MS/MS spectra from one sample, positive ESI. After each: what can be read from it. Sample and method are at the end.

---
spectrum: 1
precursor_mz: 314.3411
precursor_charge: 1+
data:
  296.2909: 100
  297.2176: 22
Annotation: Ion formula probably C20H44NO+. This scan alone may not settle the call. Some main peaks are unassigned, so the spectrum may be mixed. Observed at 12.3 min.

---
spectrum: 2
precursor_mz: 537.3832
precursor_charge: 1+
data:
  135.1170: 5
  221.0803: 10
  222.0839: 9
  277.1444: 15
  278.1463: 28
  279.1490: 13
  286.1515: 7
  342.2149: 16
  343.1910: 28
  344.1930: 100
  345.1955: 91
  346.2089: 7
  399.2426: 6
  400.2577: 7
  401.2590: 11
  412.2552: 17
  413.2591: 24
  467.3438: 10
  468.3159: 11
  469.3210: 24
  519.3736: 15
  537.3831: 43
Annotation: Ion formula probably C35H51O4+. What was isolated is the M+2 isotope of that ion. Observed at 12.2 min.

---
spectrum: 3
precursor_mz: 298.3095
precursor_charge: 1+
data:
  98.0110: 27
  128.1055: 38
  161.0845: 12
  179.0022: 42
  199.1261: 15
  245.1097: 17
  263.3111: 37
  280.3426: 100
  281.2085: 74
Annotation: Ion formula probably C19H40NO+. Observed at 12.3 min.

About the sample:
Source given for the study: soil microbial community
Acquired on: LTQ Orbitrap Velos Pro
Method: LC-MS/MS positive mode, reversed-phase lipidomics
Time: 20 min after wet-up
Material: arid grassland soil
Treatment: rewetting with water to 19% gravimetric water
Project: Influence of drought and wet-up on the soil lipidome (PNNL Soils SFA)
